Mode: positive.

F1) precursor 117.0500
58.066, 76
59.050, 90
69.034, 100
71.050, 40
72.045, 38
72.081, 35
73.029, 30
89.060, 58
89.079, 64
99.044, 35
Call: Low-mass fragments fit 58.066 C3H8N+. RT = 0.2 min

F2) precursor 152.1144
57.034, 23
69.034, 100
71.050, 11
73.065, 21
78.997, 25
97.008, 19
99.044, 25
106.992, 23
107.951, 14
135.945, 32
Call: Ion formula probably C10H15O+. The selected precursor is its M+1 isotope peak. RT = 0.6 min

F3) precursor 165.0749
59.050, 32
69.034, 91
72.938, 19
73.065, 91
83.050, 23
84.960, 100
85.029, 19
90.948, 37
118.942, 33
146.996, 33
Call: C6H13O5+; most likely C6H12O5 as [M+H]+. No structure assigned. RT = 0.7 min.
Fragment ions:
  59.050: C3H7O+
  69.034: C4H5O+ (loss of C2H8O4)
  73.065: C4H9O+ (loss of C2H4O4)
  83.050: C5H7O+ (loss of CH6O4)
  85.029: C4H5O2+ (loss of C2H8O3)

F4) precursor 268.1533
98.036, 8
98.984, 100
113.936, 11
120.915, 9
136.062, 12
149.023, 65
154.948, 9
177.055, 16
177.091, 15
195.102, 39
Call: Ion formula probably C14H22NO4+. Another ion of the same compound would help confirm this. Some main peaks are unassigned, so the spectrum may be mixed. RT = 0.8 min

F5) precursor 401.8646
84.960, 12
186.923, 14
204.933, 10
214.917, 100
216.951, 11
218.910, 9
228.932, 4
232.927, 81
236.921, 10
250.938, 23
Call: Likely inorganic or metal-containing ion. RT = 1.2 min

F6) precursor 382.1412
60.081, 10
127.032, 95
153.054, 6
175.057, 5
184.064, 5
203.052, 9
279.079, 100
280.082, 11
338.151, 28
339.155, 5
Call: Mass differences fit CO2 to 338.151. Low-mass fragments fit 60.081 C3H10N+. Formula candidates: C17H24N3O5S+ (score 0.27, explains 86%). RT = 1.6 min

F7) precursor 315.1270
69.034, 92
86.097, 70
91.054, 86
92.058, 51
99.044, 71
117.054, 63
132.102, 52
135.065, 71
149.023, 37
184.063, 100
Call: Mass differences fit C6H12O6 to 135.065. Low-mass fragments fit 117.054 C5H9O3+, 91.054 C7H7+, 86.097 C5H12N+, 69.034 C4H5O+. RT = 1.7 min

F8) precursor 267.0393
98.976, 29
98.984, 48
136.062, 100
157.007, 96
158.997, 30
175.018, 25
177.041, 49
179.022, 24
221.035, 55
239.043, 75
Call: Mass differences fit CH2O2 to 221.035. RT = 1.8 min

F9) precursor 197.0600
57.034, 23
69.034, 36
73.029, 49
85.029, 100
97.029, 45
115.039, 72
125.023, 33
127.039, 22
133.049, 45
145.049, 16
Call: Low-mass fragments fit 73.029 C3H5O2+, 57.034 C3H5O+. RT = 1.8 min

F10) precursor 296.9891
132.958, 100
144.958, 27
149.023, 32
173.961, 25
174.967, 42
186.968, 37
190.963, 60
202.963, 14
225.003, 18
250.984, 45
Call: Likely inorganic or metal-containing ion. RT = 1.9 min

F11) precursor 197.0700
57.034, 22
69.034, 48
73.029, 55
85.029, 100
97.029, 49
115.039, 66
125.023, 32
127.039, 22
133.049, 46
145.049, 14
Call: Low-mass fragments fit 73.029 C3H5O2+, 69.034 C4H5O+, 57.034 C3H5O+. RT = 2.0 min

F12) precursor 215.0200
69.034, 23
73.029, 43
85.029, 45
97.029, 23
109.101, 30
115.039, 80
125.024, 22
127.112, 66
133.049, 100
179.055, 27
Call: Low-mass fragments fit 125.024 C6H5O3+, 97.029 C5H5O2+, 85.029 C4H5O2+, 73.029 C3H5O2+, 69.034 C4H5O+. RT = 2.1 min

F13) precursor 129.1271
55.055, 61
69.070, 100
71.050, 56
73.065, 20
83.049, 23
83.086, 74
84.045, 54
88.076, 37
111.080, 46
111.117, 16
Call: Mass differences fit H2O to 111.117, C2H6O to 83.086, C4H8 to 73.065. Low-mass fragments fit 111.117 C8H15+, 83.086 C6H11+, 73.065 C4H9O+, 71.050 C4H7O+, 69.070 C5H9+, 55.055 C4H7+. RT = 2.2 min

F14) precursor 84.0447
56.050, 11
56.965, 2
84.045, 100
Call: Ion formula probably C4H6NO+. RT = 2.4 min.
Fragment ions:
  56.050: C3H6N+ (loss of CO)
  84.045: C4H6NO+ precursor

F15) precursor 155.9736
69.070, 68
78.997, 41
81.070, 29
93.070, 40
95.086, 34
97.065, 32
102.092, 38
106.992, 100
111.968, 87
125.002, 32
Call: No confident match or formula. RT = 2.5 min

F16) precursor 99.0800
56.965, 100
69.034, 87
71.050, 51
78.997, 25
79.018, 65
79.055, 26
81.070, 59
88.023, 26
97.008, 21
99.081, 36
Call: C6H11O+; most likely C6H10O as [M+H]+. No structure assigned. RT = 2.9 min

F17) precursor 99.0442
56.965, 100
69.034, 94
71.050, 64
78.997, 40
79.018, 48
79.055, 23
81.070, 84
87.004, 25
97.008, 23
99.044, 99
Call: Ion formula C5H7O2+; adduct and structure open. Possibly formed in the source. RT = 3.1 min

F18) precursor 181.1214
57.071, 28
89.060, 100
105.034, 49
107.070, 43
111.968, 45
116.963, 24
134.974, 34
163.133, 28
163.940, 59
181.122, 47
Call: C11H17O2+; most likely C11H16O2 as [M+H]+. No structure assigned. Some main peaks are unassigned, so the spectrum may be mixed. RT = 5.2 min

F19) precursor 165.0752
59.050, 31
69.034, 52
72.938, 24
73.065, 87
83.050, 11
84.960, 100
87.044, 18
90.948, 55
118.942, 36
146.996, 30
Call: C6H13O5+; most likely C6H12O5 as [M+H]+. No structure assigned. Some main peaks are unassigned, so the spectrum may be mixed. RT = 5.6 min

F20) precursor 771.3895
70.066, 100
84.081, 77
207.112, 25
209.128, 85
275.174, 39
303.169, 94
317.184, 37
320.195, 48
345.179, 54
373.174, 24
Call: Low-mass fragments fit 84.081 C5H10N+, 70.066 C4H8N+. RT = 7.5 min

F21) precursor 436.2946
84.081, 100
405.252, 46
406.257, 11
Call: C27H38N3O2+; most likely C27H37N3O2 as [M+H]+. No structure assigned. RT = 7.8 min.
Structure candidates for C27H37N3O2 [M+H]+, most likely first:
  CNCCN1CCC(c2ccc3[nH]c(-c4ccc(OC)c(OC)c4)c(C(C)C)c3c2)CC1: 46%
  none of these: 54%
Fragment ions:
  84.081: C5H10N+
  405.252: C26H33N2O2+ (loss of CH5N)

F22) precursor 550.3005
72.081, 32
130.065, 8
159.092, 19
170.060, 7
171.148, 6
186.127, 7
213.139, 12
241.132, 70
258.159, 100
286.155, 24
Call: [M+H]+ of C30H39N5O5; a weak lead is Psegynamide A, CC(C)C(NC(=O)C(N)Cc1c[nH]c2ccccc12)C(=O)NC(C(=O)NC(Cc1ccccc1)C(=O)O)C(C)C or something close to it. Likely class: Polypeptides. RT = 7.9 min.
Structure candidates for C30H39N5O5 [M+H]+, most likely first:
  Psegynamide A, CC(C)C(NC(=O)C(N)Cc1c[nH]c2ccccc12)C(=O)NC(C(=O)NC(Cc1ccccc1)C(=O)O)C(C)C: 53%
  CC(C)C(N)C(=O)NC(Cc1c[nH]c2ccccc12)C(=O)NC(C(=O)NC(Cc1ccccc1)C(=O)O)C(C)C (in silico): 3%
  none of these: 44%
Fragment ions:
  72.081: C4H10N+
  130.065: C9H8N+
  159.092: C10H11N2+
  170.060: C11H8NO+
  186.127: C13H16N+
  213.139: C14H17N2+
  258.159: C15H20N3O+
  286.155: C16H20N3O2+

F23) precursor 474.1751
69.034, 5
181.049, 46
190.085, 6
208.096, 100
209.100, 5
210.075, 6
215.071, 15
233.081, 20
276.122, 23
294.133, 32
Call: Formula candidates: C24H28NO9+ (score 0.71, explains 84%). Assuming C24H28NO9+: fragments: 294.133 C15H20NO5+, 276.122 C15H18NO4+, 233.081 C13H13O4+, 215.071 C13H11O3+, 210.075 C10H12NO4+, 208.096 C11H14NO3+, 190.085 C11H12NO2+, 181.049 C9H9O4+, 69.034 C4H5O+. RT = 8.1 min

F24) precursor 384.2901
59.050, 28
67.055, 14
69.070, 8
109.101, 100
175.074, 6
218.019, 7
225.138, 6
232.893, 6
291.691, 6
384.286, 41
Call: Low-mass fragments fit 109.101 C8H13+, 69.070 C5H9+, 67.055 C5H7+, 59.050 C3H7O+. Formula candidates: C25H38NO2+ (score 0.46, explains 51%). RT = 8.1 min

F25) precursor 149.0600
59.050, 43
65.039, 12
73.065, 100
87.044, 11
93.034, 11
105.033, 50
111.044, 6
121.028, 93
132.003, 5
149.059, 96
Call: Ion formula C9H9O2+; adduct and structure open. RT = 8.1 min.
Structure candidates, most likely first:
  2-Hydroxyethyl benzoate, O=C(OCCO)c1ccccc1 as [M+H-H2O]+: 22%
  Vinyl benzoate, C=COC(=O)c1ccccc1 as [M+H]+: 5%
  Cinnamic acid, O=C(O)C=Cc1ccccc1 as [M+H]+: 4%
  none of these: 69%
Fragment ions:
  65.039: C5H5+ (loss of C4H4O2)
  93.034: C6H5O+ (loss of C3H4O)
  105.033: C7H5O+ (loss of C2H4O)
  111.044: C6H7O2+ (loss of C3H2)
  121.028: C7H5O2+ (loss of C2H4)
  149.059: C9H9O2+ precursor

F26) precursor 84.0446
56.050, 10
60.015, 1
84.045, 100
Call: Ion formula probably C4H6NO+. This scan alone may not settle the call. RT = 8.2 min.
Fragment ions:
  56.050: C3H6N+ (loss of CO)
  84.045: C4H6NO+ precursor

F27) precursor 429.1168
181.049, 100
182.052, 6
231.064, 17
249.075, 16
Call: C22H21O9+; most likely C22H20O9 as [M+H]+. No structure assigned. Likely class: Azaphilones. RT = 8.2 min.
Structure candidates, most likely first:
  COc1c(O)c(O)cc(C)c1C(=O)OC1CC2=C(COC(C=CC(=O)O)=C2)C(=O)C1(C)O as [M+H-H2O]+: 6%
  COc1c(O)c(O)cc(C)c1C(=O)OC1(C)C(=O)C=C2C=C(C=CCO)OC=C2C1=O as [M+H]+ (in silico): 6%
  none of these: 88%
Fragment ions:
  181.049: C9H9O4+
  231.064: C13H11O4+
  249.075: C13H13O5+

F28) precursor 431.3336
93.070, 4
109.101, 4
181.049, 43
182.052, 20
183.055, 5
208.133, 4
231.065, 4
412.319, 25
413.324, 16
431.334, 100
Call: Mass differences fit H2O to 413.324. Low-mass fragments fit 109.101 C8H13+, 93.070 C7H9+. RT = 8.2 min

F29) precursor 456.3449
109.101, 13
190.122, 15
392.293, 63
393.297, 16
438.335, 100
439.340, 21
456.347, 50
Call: C29H46NO3+; most likely C29H45NO3 as [M+H]+. No structure assigned. RT = 8.2 min.
Structure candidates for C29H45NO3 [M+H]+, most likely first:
  Ecalcidene, C=C1C(=CC=C2CCCC3(C)C2CCC3C(C)CCC(=O)N2CCCCC2)CC(O)CC1O: 32%
  none of these: 68%
Fragment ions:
  109.101: C8H13+
  190.122: C12H16NO+
  392.293: C27H38NO+ (loss of C2H8O2)
  438.335: C29H44NO2+ (loss of H2O)
  456.347: C29H46NO3+ precursor

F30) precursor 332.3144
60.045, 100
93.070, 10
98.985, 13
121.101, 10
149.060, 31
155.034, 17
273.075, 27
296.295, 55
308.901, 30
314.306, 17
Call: Ion formula probably C19H42NO3+. RT = 8.3 min.
Fragment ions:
  60.045: C2H6NO+
  93.070: C7H9+
  121.101: C9H13+
  296.295: C19H38NO+ (loss of 2 H2O)
  314.306: C19H40NO2+ (loss of H2O)

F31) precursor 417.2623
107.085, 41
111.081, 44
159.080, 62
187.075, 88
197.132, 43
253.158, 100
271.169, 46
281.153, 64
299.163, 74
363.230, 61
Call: Ion formula probably C25H37O5+. RT = 8.3 min.
Structure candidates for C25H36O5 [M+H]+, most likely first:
  6-epi-Ophiobolin L, CC(C)=CC1CC(C)C2(CCC3(C)CC4C5C(=CCC32)C(=O)OC5(O)CC4(C)O)O1: 14%
  manoalide, CC(=CCCC1=CCC(C2=CC(=O)OC2O)OC1O)CCC1=C(C)CCCC1(C)C: 6%
  none of these: 80%
Fragment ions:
  107.085: C8H11+
  111.081: C7H11O+
  159.080: C11H11O+
  187.075: C12H11O2+
  197.132: C15H17+
  253.158: C18H21O+
  271.169: C18H23O2+
  299.163: C19H23O3+
  363.230: C25H31O2+ (loss of 3 H2O)

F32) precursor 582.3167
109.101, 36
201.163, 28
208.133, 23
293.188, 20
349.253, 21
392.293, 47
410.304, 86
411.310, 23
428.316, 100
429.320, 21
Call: Low-mass fragments fit 109.101 C8H13+. Formula candidates: C30H49NO8P+ (score 0.21, explains 95%). RT = 8.4 min

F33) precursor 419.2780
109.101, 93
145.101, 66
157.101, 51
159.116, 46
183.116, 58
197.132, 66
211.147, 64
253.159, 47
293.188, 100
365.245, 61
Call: C25H39O5+; most likely C25H38O5 as [M+H]+. No structure assigned. RT = 8.4 min.
Fragment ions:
  109.101: C8H13+
  145.101: C11H13+
  157.101: C12H13+
  159.116: C12H15+
  183.116: C14H15+
  197.132: C15H17+
  211.147: C16H19+
  365.245: C25H33O2+ (loss of 3 H2O)

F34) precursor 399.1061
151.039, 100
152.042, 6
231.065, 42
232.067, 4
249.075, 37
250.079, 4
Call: [M+H]+ of C21H18O8; a weak lead is Mitorubrinol, Cc1cc(O)cc(O)c1C(=O)OC1(C)C(=O)C=C2C=C(C=CCO)OC=C2C1=O or something close to it. RT = 8.5 min.
Structure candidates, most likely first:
  Mitorubrinol, Cc1cc(O)cc(O)c1C(=O)OC1(C)C(=O)C=C2C=C(C=CCO)OC=C2C1=O as [M+H]+: 40%
  Montagnuphilone A, Cc1cc(O)cc(O)c1C(=O)OC1CC2=C(COC(C=CC(=O)O)=C2)C(=O)C1(C)O as [M+H-H2O]+: 4%
  none of these: 56%
Fragment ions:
  151.039: C8H7O3+
  231.065: C13H11O4+
  249.075: C13H13O5+

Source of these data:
Organisms in the study include: Bacteria, Fungi
Instrument: Q Exactive Plus
Material: building material coupon swab
Setting: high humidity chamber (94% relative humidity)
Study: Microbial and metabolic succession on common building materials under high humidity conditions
